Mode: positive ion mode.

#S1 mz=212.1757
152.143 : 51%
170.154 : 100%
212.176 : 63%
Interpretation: C11H22N3O+; most likely C11H21N3O as [M+H]+. No structure assigned. Confidence 0.80. It comes off at 5.6 min.
Assigned peaks: 152.143 C10H18N+ (CH4N2O lost); 170.154 C10H20NO+ (CH2N2 lost); 212.176 precursor

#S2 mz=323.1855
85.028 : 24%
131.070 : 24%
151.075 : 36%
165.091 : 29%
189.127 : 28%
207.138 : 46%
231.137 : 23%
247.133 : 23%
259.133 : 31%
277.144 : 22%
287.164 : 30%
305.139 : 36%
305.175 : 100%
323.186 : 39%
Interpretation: C18H27O5+; most likely C18H26O5 as [M+H]+. No structure assigned. Confidence 0.86. It comes off at 5.7 min.
Assigned peaks: 85.028 C4H5O2+; 131.070 C6H11O3+; 151.075 C9H11O2+; 165.091 C10H13O2+; 189.127 C13H17O+; 207.138 C13H19O2+; 231.137 C15H19O2+ (C3H8O3 lost); 247.133 C15H19O3+ (C3H8O2 lost); 259.133 C16H19O3+ (C2H8O2 lost); 277.144 C16H21O4+ (C2H6O lost); 287.164 C18H23O3+ (2 H2O lost); 305.175 C18H25O4+ (H2O lost); 323.186 precursor

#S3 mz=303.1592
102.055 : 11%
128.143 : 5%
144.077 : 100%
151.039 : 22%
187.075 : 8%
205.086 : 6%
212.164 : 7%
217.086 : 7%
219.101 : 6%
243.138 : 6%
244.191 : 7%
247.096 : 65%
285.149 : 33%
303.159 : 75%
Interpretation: Ion formula C18H23O4+; adduct and structure open. Confidence 0.98. It comes off at 5.7 min.
Assigned peaks: 151.039 C8H7O3+; 187.075 C12H11O2+; 205.086 C12H13O3+ (C6H10O lost); 217.086 C13H13O3+ (C5H10O lost); 219.101 C13H15O3+ (C5H8O lost); 243.138 C16H19O2+ (C2H4O2 lost); 247.096 C14H15O4+ (C4H8 lost); 285.149 C18H21O3+ (H2O lost); 303.159 precursor

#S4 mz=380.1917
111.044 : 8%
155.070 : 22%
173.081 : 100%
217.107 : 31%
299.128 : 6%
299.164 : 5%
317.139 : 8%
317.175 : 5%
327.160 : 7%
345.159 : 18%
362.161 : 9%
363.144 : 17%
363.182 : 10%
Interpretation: Tentative composition C16H30NO9+. This spectrum alone may not be enough to confirm it. Confidence 0.54. It comes off at 5.7 min.
Assigned peaks: 111.044 C6H7O2+; 155.070 C8H11O3+; 173.081 C8H13O4+; 217.107 C10H17O5+
Structure candidates for C16H26O9 [M+NH4]+, most likely first: CC(O)CC(=O)OC(C)CC(=O)OC(C)CC(=O)OC(C)CC(=O)O (0.15); none of these (0.85)

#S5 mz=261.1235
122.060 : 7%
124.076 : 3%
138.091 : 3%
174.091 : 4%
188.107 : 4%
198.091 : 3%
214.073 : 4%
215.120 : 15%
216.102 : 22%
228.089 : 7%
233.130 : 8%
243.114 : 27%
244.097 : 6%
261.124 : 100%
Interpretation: C14H17N2O3+; most likely C14H16N2O3 as [M+H]+. No structure assigned. Confidence 0.84. It comes off at 5.7 min.
Assigned peaks: 122.060 C7H8NO+; 124.076 C7H10NO+; 138.091 C8H12NO+; 174.091 C11H12NO+ (C3H5NO2 lost); 188.107 C12H14NO+ (C2H3NO2 lost); 198.091 C13H12NO+ (CH5NO2 lost); 214.073 C12H10N2O2+•; 216.102 C13H14NO2+ (CH3NO lost); 228.089 C13H12N2O2+•; 244.097 C14H14NO3+ (NH3 lost); 261.124 precursor

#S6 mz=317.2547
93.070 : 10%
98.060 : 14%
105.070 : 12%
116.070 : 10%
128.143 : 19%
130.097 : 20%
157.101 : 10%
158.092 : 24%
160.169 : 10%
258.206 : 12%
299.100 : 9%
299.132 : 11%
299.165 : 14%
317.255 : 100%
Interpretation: By mass alone: 160.169 C9H22NO+, 158.092 C6H12N3O2+, 130.097 C5H12N3O+, 128.143 C8H18N+, 116.070 C5H10NO2+, 105.070 C8H9+, 98.060 C5H8NO+, 93.070 C7H9+. Candidate ion formulas, none certain: C15H33N4O3+ (score 0.16, explains 72%). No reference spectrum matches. It comes off at 5.7 min.

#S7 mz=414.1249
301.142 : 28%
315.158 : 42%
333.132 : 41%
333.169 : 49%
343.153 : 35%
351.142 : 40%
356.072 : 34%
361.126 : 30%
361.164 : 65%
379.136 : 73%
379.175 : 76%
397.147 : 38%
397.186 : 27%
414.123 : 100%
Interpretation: No formula scored well. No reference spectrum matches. It comes off at 5.8 min.

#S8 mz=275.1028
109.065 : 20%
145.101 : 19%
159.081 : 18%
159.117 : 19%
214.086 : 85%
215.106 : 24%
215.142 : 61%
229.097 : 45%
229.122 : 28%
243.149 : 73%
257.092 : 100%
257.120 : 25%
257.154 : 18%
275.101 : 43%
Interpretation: C14H15N2O4+; most likely C14H14N2O4 as [M+H]+. No structure assigned. A better scan would help confirm this. Confidence 0.71. It comes off at 5.8 min.
Assigned peaks: 109.065 C7H9O+; 145.101 C11H13+; 159.081 C11H11O+; 159.117 C12H15+; 214.086 C13H12NO2+ (CH3NO2 lost); 229.097 C13H13N2O2+ (CH2O2 lost); 257.092 C14H13N2O3+ (H2O lost); 275.101 precursor

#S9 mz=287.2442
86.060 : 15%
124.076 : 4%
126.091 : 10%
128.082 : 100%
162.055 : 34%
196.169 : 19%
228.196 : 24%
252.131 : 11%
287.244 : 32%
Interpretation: C14H31N4O2+; most likely C14H30N4O2 as [M+H]+. No structure assigned. Confidence 0.71. It comes off at 5.8 min.
Assigned peaks: 86.060 C4H8NO+; 124.076 C7H10NO+; 126.091 C7H12NO+; 128.082 C5H10N3O+; 196.169 C12H22NO+ (C2H9N3O lost); 228.196 C13H26NO2+ (CH5N3 lost); 287.244 precursor

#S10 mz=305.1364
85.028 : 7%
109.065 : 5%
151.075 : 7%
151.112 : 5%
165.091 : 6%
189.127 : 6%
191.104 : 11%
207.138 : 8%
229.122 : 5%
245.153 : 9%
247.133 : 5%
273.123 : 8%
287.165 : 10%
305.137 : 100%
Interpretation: C15H22NaO5+; most likely C15H22O5 as [M+Na]+. No structure assigned. Another ion of the same compound would help confirm this. Confidence 0.74. It comes off at 5.8 min.
Assigned peaks: 85.028 C4H5O2+; 109.065 C7H9O+; 151.075 C9H11O2+; 151.112 C10H15O+; 165.091 C10H13O2+; 189.127 C13H17O+; 191.104 C10H16NaO2+; 207.138 C13H19O2+ (C2H3NaO3 lost); 229.122 C15H17O2+ (H5NaO3 lost); 247.133 C15H19O3+ (H3NaO2 lost); 305.137 precursor

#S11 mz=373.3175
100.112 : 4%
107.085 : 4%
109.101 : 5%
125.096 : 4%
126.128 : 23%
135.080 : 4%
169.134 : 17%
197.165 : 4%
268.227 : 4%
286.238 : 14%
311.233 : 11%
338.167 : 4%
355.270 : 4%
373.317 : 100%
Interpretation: By mass alone: 169.134 C9H17N2O+, 135.080 C9H11O+, 126.128 C8H16N+, 125.096 C8H13O+, 109.101 C8H13+, 107.085 C8H11+, 100.112 C6H14N+. Candidate ion formulas, none certain: C19H41N4O3+ (score 0.25, explains 81%). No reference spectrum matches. It comes off at 5.9 min.

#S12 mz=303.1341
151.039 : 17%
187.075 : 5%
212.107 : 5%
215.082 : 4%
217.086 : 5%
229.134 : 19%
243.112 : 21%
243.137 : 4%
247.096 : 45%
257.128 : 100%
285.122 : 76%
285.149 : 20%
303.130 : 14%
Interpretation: C16H19N2O4+; most likely C16H18N2O4 as [M+H]+. No structure assigned. Confidence 0.86. It comes off at 5.9 min.
Assigned peaks: 151.039 C8H7O3+; 187.075 C12H11O2+; 212.107 C14H14NO+ (C2H5NO3 lost); 215.082 C12H11N2O2+ (C4H8O2 lost); 217.086 C13H13O3+ (C3H6N2O lost); 229.134 C14H17N2O+ (C2H2O3 lost); 243.112 C14H15N2O2+ (C2H4O2 lost); 247.096 C14H15O4+ (C2H4N2 lost); 257.128 C15H17N2O2+ (CH2O2 lost); 303.130 precursor
Structure candidates for C16H18N2O4 [M+H]+, most likely first: C=CC1=C(C)C(=CC2=C(C)C(CCC(=O)O)C(=O)N2)NC1=O (0.08); CCC1=C(C)C(=O)NC1=CC1=NC(=O)C(CCC(=O)O)=C1C (in silico) (0.03); none of these (0.89)

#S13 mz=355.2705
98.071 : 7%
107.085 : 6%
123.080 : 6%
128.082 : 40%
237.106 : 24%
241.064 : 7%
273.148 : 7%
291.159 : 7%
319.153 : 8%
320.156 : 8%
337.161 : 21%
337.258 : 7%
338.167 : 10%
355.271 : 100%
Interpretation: By mass alone: 128.082 C5H10N3O+, 123.080 C8H11O+, 107.085 C8H11+, 98.071 C4H8N3+. No formula scored well. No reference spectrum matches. It comes off at 5.9 min.

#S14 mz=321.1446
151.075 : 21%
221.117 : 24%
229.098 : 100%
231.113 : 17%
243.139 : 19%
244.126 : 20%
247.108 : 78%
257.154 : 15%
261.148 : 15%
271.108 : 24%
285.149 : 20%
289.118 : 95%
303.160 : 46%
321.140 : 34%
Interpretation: C16H21N2O5+; most likely C16H20N2O5 as [M+H]+. No structure assigned. Confidence 0.80. It comes off at 6.1 min.
Assigned peaks: 151.075 C9H11O2+; 221.117 C13H17O3+; 229.098 C13H13N2O2+ (C3H8O3 lost); 231.113 C13H15N2O2+ (C3H6O3 lost); 247.108 C13H15N2O3+ (C3H6O2 lost); 271.108 C15H15N2O3+ (CH6O2 lost); 289.118 C15H17N2O4+ (CH4O lost)

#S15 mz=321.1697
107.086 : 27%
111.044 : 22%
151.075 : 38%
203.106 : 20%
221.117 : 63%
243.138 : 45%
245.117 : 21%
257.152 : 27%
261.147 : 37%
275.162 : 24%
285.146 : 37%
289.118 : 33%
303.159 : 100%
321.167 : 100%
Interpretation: Neutral losses: H2O to 303.159. By mass alone: 151.075 C9H11O2+, 111.044 C6H7O2+, 107.086 C8H11+. No formula scored well. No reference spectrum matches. It comes off at 6.1 min.

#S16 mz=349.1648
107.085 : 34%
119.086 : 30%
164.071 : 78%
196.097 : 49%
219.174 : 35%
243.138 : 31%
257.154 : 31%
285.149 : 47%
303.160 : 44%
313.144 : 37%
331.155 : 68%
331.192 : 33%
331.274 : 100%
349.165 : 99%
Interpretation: C19H25O6+; most likely C19H24O6 as [M+H]+. No structure assigned. Confidence 0.84. It comes off at 6.1 min.
Assigned peaks: 107.085 C8H11+; 119.086 C9H11+; 219.174 C15H23O+; 243.138 C16H19O2+; 257.154 C17H21O2+ (C2H4O4 lost); 285.149 C18H21O3+ (CH2O2 + H2O lost); 303.160 C18H23O4+ (CH2O2 lost); 313.144 C19H21O4+ (2 H2O lost); 331.155 C19H23O5+ (H2O lost); 349.165 precursor

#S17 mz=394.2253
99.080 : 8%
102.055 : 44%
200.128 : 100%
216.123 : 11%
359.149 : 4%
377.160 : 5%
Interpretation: By mass alone: 102.055 C4H8NO2+, 99.080 C6H11O+. Candidate ion formulas, none certain: C18H36NO6S+ (score 0.26, explains 64%); C20H33N3O3P+ (score 0.16, explains 63%). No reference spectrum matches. It comes off at 6.2 min.

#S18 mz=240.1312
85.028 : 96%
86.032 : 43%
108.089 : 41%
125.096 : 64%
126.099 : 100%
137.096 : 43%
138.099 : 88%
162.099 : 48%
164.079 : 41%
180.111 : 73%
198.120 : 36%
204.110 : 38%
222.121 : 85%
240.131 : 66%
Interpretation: Ion formula C13H19O4+; adduct and structure open. The selected precursor is its M+1 isotope peak. It comes off at 6.2 min.

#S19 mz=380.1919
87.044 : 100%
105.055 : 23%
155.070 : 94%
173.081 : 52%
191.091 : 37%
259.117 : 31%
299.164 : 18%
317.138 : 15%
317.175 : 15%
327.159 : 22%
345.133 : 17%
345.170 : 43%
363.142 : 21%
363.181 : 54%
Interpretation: [M+NH4]+ of C16H26O9; best candidate, uncertain: CC(O)CC(=O)OC(C)CC(=O)OC(C)CC(=O)OC(C)CC(=O)O. Likely class: Carboxylic acids and derivatives. Confidence 0.67. It comes off at 6.3 min.
Assigned peaks: 87.044 C4H7O2+; 105.055 C4H9O3+; 155.070 C8H11O3+; 173.081 C8H13O4+; 191.091 C8H15O5+; 259.117 C12H19O6+
Structure candidates for C16H26O9 [M+NH4]+, most likely first: CC(O)CC(=O)OC(C)CC(=O)OC(C)CC(=O)OC(C)CC(=O)O (0.67); none of these (0.33)

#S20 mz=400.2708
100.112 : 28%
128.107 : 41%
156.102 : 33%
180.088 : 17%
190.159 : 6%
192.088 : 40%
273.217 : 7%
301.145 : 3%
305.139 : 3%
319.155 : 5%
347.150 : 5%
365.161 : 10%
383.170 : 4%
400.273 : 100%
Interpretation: By mass alone: 156.102 C8H14NO2+, 128.107 C7H14NO+, 100.112 C6H14N+. No formula scored well. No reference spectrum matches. It comes off at 6.3 min.

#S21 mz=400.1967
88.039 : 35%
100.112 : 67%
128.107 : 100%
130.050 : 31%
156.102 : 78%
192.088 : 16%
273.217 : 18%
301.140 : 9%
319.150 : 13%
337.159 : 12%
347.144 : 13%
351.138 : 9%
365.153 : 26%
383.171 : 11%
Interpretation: Ion formula C19H30NO8+; adduct and structure open. A better scan would help confirm this. Confidence 0.95. It comes off at 6.3 min.
Assigned peaks: 156.102 C8H14NO2+; 383.171 C19H27O8+ (NH3 lost)

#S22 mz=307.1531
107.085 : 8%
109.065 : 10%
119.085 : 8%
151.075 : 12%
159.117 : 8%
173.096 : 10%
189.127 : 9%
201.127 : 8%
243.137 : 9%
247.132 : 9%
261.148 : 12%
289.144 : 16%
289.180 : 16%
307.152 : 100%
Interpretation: C17H23O5+; most likely C17H22O5 as [M+H]+. No structure assigned. Confidence 0.74. It comes off at 6.4 min.
Assigned peaks: 107.085 C8H11+; 109.065 C7H9O+; 119.085 C9H11+; 151.075 C9H11O2+; 159.117 C12H15+; 173.096 C12H13O+; 189.127 C13H17O+; 201.127 C14H17O+; 243.137 C16H19O2+ (CH2O2 + H2O lost); 247.132 C15H19O3+ (C2H4O2 lost); 261.148 C16H21O3+ (CH2O2 lost); 289.144 C17H21O4+ (H2O lost); 307.152 precursor

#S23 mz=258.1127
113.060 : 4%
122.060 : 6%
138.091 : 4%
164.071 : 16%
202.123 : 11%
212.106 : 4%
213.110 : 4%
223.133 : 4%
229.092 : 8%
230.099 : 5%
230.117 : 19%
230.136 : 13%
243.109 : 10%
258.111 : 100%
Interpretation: Tentative composition C15H16NO3+. Confidence 0.88. It comes off at 6.4 min.
Assigned peaks: 113.060 C6H9O2+; 122.060 C7H8NO+; 138.091 C8H12NO+; 164.071 C9H10NO2+ (C6H6O lost); 202.123 C13H16NO+ (C2O2 lost); 212.106 C14H14NO+ (CH2O2 lost); 230.117 C14H16NO2+ (CO lost); 258.111 precursor

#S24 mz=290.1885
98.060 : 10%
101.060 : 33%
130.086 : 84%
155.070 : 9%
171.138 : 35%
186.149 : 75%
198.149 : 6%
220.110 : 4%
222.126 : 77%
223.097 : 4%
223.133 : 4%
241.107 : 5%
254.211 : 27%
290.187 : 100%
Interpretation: Neutral losses: HCl to 254.211, C5H8 to 222.126. By mass alone: 171.138 C10H19O2+, 130.086 C6H12NO2+, 101.060 C5H9O2+, 98.060 C5H8NO+. Candidate ion formulas, none certain: C14H29NO3P+ (score 0.20, explains 84%). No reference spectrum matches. It comes off at 6.4 min.

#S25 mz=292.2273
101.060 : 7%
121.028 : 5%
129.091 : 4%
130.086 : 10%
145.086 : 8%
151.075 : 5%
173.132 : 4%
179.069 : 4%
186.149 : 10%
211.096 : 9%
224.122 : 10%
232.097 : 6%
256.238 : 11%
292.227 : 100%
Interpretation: By mass alone: 173.132 C13H17+, 151.075 C9H11O2+, 130.086 C6H12NO2+, 129.091 C7H13O2+, 101.060 C5H9O2+. No formula scored well. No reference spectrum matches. It comes off at 6.4 min.

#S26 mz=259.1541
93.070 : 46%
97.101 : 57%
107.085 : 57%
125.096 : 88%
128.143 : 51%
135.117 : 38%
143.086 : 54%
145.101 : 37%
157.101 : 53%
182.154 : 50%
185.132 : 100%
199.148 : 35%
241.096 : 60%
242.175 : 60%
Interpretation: Tentative composition C13H23O5+. A better scan would help confirm this. Confidence 0.80. It comes off at 6.5 min.
Assigned peaks: 93.070 C7H9+; 97.101 C7H13+; 107.085 C8H11+; 125.096 C8H13O+; 135.117 C10H15+; 143.086 C11H11+; 145.101 C11H13+; 157.101 C12H13+

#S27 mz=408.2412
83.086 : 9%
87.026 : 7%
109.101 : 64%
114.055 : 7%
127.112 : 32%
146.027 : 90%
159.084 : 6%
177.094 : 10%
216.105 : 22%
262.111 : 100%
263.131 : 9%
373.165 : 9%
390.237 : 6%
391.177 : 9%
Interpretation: C19H38NO6S+; most likely C19H37NO6S as [M+H]+. No structure assigned. Confidence 0.82. It comes off at 6.5 min.
Assigned peaks: 83.086 C6H11+; 87.026 C4H7S+; 109.101 C8H13+; 114.055 C5H8NO2+; 127.112 C8H15O+; 146.027 C5H8NO2S+; 159.084 C8H15OS+; 177.094 C8H17O2S+; 216.105 C10H18NO2S+; 262.111 C11H20NO4S+; 263.131 C12H23O4S+

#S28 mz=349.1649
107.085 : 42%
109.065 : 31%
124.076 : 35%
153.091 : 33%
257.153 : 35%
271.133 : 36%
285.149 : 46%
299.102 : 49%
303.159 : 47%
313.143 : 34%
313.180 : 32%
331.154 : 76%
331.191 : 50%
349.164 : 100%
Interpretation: C19H25O6+; most likely C19H24O6 as [M+H]+. No structure assigned. Confidence 0.85. It comes off at 6.5 min.
Assigned peaks: 107.085 C8H11+; 109.065 C7H9O+; 153.091 C9H13O2+; 257.153 C17H21O2+ (C2H4O4 lost); 271.133 C17H19O3+ (C2H6O3 lost); 285.149 C18H21O3+ (CH2O2 + H2O lost); 303.159 C18H23O4+ (CH2O2 lost); 313.143 C19H21O4+ (2 H2O lost); 331.154 C19H23O5+ (H2O lost); 349.164 precursor

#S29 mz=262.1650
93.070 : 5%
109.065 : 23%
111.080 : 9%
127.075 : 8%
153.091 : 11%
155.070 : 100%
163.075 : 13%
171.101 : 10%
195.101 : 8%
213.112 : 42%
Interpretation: C12H24NO5+; most likely C12H20O5 as [M+NH4]+. No structure assigned. Much of the strong signal is not assigned to this ion. It comes off at 6.5 min.

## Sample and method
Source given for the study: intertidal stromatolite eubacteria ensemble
Mass spectrometer: Q Exactive
Material: pool water (dissolved organic matter)
Method: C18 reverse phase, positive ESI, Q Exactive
Setting: marine water
Site: S9
Title: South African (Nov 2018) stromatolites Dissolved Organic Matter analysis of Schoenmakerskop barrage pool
